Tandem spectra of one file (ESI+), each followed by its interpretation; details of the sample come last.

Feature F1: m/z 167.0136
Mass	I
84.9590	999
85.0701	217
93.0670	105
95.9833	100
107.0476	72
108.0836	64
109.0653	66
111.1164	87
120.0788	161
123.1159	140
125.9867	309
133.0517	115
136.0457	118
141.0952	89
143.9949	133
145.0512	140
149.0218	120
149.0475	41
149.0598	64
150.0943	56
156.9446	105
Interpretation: Reads as calcium adduct ion (CaC5H7N2O2+). This scan alone may not settle the call. (p = 0.85). RT = 288 s

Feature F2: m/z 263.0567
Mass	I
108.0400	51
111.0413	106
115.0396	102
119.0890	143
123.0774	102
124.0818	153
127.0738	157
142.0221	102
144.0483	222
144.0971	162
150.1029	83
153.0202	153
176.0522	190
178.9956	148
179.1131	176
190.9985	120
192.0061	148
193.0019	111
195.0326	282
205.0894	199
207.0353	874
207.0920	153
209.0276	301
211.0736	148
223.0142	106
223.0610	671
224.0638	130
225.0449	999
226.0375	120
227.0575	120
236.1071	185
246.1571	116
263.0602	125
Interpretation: Reads as siloxane background ion. This scan alone may not settle the call. (p = 0.93). RT = 289 s

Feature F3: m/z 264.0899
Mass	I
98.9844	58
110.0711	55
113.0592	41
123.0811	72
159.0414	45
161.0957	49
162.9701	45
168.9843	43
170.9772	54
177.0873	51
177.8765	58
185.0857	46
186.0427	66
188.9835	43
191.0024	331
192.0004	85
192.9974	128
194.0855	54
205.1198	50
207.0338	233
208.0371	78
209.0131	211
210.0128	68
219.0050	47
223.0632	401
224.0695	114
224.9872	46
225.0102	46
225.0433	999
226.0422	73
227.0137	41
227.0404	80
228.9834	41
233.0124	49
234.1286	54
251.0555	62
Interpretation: Reads as siloxane background ion. (p = 0.95). RT = 292 s

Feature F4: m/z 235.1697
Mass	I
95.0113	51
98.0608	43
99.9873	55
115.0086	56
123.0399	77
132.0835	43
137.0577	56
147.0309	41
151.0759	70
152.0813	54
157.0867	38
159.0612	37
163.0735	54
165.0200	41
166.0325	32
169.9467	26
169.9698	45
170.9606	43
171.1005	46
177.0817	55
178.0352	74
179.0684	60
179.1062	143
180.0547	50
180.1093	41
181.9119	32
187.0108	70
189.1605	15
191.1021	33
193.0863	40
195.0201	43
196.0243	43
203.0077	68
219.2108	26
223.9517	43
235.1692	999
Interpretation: Ion formula C15H23O2+; adduct and structure open. RT = 297 s

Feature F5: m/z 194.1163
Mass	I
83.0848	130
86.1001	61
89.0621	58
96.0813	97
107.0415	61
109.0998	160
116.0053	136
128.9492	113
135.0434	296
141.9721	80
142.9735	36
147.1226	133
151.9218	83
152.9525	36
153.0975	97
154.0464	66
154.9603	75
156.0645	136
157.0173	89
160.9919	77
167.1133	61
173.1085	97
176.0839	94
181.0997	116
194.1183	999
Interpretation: Losses from the precursor: C3H9N to 135.0434. Fragments with one fitting formula: 96.0813 C6H10N+, 83.0848 C6H11+. RT = 298 s

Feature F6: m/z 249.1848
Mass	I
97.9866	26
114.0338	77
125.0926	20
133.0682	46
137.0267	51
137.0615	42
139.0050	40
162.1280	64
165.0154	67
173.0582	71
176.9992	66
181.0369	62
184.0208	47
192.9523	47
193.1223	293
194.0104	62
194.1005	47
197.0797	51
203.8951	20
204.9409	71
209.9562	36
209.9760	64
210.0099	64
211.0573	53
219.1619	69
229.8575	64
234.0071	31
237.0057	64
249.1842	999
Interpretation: Tentative composition C16H25O2+. This scan alone may not settle the call. RT = 299 s

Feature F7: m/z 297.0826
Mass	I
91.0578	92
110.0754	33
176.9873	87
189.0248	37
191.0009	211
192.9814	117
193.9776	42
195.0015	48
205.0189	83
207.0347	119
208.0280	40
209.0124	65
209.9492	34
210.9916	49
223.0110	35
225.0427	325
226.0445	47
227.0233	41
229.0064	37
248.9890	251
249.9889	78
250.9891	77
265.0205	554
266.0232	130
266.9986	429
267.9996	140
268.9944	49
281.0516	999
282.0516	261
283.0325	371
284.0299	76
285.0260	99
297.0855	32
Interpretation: Reads as siloxane background ion. This scan alone may not settle the call. (p = 0.93). RT = 303 s

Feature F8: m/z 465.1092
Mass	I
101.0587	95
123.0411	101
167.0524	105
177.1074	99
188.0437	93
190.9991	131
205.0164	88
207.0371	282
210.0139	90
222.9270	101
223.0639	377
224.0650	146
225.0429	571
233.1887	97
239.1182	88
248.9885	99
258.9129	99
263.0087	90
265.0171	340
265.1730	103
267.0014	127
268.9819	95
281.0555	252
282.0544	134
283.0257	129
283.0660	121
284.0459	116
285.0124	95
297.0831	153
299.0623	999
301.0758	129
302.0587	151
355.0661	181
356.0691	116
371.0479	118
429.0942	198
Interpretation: Reads as siloxane background ion. This scan alone may not settle the call. (p = 0.93). RT = 305 s

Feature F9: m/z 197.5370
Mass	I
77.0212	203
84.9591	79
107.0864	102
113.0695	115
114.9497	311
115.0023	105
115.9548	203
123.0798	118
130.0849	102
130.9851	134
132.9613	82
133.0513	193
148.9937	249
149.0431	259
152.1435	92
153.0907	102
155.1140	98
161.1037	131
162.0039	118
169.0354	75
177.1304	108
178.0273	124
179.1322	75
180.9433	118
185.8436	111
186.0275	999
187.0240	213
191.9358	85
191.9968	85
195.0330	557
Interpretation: No annotation. RT = 306 s

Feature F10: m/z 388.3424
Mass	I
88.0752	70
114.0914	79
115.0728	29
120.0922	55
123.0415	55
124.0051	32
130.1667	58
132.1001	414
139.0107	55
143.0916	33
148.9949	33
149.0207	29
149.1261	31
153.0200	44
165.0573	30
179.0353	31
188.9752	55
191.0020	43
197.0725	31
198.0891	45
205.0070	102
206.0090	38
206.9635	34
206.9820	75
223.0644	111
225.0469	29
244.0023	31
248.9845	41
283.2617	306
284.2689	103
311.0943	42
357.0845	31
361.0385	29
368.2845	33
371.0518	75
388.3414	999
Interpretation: Tentative composition C22H46NO4+. This scan alone may not settle the call. RT = 307 s

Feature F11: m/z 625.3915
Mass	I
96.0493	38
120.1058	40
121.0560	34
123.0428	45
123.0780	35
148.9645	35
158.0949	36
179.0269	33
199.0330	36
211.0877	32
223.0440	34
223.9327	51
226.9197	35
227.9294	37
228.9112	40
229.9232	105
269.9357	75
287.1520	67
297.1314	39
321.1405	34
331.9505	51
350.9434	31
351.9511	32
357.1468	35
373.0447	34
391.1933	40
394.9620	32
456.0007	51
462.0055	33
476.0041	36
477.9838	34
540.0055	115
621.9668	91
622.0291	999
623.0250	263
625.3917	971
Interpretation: Tentative composition C34H57O10+. The call may need more than this one scan. Much of the strong signal is not assigned to this ion. RT = 308 s

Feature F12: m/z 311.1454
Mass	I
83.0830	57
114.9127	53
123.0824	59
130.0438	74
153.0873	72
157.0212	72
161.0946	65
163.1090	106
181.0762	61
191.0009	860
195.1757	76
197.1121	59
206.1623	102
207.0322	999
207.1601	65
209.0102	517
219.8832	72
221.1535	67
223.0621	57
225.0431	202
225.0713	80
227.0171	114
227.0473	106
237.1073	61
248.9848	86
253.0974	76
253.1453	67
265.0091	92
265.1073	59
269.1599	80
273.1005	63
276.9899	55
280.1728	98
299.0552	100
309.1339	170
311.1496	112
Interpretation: Reads as siloxane background ion. This scan alone may not settle the call. (p = 0.89). RT = 308 s

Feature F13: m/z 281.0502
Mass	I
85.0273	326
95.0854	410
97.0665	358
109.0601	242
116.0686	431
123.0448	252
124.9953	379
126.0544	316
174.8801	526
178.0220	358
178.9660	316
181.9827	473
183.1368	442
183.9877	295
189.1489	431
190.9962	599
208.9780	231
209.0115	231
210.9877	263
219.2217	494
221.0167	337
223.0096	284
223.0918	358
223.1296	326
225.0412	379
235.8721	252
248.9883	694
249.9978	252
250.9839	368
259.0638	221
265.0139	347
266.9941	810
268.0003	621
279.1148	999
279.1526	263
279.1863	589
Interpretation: Fragments with one fitting formula: 123.0448 C7H7O2+. RT = 309 s

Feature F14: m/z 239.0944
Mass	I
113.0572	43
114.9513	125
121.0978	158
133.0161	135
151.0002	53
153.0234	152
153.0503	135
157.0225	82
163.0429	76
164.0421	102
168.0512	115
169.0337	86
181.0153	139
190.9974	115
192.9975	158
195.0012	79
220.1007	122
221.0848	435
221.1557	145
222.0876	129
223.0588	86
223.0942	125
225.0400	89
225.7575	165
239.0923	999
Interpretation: Reads as siloxane background ion. This scan alone may not settle the call. (p = 0.93). RT = 311 s

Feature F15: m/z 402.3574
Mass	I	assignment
283.2639	999	C18H35O2+ loss of C5H13NO2
284.2662	158
402.3602	895	C23H48NO4+ precursor
Interpretation: Tentative composition C23H48NO4+. This scan alone may not settle the call. (p = 0.79). RT = 312 s

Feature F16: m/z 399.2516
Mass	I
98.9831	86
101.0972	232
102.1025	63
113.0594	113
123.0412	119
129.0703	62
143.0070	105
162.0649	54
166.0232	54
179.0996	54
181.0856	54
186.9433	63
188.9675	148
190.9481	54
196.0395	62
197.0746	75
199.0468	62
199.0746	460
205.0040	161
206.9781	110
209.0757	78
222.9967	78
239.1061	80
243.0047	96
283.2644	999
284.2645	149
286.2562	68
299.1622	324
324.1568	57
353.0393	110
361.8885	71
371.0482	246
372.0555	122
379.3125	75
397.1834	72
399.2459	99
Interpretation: Tentative composition C18H40O7P+. Much of the strong signal is not assigned to this ion. RT = 313 s

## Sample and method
Source: Eggerthella lenta
Acquired on: maXis
Preparation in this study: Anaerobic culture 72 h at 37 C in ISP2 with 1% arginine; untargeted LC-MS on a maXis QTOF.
Run details: strain: 326I6NA; time: 72 h; method: maXis; medium: ISP2 with 1% arginine; setting: anaerobic, 37 C
Data set: UCSF E lenta cultures of 30 isolates
Tags: culture
